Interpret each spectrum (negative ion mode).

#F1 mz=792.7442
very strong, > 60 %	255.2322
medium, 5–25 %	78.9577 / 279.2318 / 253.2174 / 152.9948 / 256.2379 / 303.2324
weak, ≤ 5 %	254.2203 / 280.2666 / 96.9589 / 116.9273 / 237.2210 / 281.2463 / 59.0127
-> Tentative composition C50H98NO5-.
Peaks: m/z 279.2318 C18H31O2-; m/z 255.2322 C16H31O2-

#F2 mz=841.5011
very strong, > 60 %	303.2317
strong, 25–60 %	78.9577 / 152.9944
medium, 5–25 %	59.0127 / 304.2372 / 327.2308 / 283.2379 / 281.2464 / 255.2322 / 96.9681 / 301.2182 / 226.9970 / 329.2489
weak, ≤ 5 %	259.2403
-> Tentative composition C46H75NaO10P-.
Peaks: m/z 327.2308 C22H31O2-; m/z 303.2317 C20H31O2-; m/z 281.2464 C18H33O2-; m/z 259.2403 C19H31-; m/z 255.2322 C16H31O2-; m/z 96.9681 H2O4P-; m/z 78.9577 O3P-; m/z 59.0127 C2H3O2-

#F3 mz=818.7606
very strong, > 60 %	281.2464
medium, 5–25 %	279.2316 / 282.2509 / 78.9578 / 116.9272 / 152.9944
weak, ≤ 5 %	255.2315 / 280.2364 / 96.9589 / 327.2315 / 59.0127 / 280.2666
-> Tentative composition C52H100NO5-.
Peaks: m/z 281.2464 C18H33O2-; m/z 279.2316 C18H31O2-; m/z 255.2315 C16H31O2-

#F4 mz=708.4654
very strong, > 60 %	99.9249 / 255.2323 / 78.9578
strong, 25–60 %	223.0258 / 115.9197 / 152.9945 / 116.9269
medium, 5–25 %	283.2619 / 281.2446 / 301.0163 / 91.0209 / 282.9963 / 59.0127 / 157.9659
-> Not annotated.

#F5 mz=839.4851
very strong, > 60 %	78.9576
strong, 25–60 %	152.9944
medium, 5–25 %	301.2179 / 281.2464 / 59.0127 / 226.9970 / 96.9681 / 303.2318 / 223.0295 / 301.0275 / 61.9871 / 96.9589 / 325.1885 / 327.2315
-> Tentative composition C46H73NaO10P-.
Peaks: m/z 327.2315 C22H31O2-; m/z 325.1885 C16H31NaO3P-; m/z 303.2318 C20H31O2-; m/z 281.2464 C18H33O2-; m/z 96.9681 H2O4P-; m/z 78.9576 O3P-; m/z 59.0127 C2H3O2-

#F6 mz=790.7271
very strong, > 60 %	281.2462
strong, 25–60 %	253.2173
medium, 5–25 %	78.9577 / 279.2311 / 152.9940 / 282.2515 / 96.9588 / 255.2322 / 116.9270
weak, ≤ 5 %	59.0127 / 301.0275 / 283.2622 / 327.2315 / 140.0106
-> Tentative composition C50H96NO5-. Class: Fatty Acyls.
Peaks: m/z 283.2622 C18H35O2-; m/z 281.2462 C18H33O2-; m/z 279.2311 C18H31O2-; m/z 255.2322 C16H31O2-; m/z 59.0127 C2H3O2-

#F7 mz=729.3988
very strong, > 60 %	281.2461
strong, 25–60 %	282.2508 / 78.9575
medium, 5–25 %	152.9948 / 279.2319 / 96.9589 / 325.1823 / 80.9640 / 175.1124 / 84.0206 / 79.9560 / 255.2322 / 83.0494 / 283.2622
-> Unassigned.

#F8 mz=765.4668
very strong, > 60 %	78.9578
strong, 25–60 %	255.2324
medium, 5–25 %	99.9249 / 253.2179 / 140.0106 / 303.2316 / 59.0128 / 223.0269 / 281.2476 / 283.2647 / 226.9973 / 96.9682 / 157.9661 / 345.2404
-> Unknown.

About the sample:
Organism listed for the study: Rattus norvegicus
Acquired on: Thermo Q Exactive HF-X Orbitrap
Sample metadata: method: negative ion mode, reversed phase HSS T3; chromatography: Reversed phase; ACQUITY UPLC HSS T3 (100 x 2.1mm,1.8um); material: Rat H9C2 cell line
Study: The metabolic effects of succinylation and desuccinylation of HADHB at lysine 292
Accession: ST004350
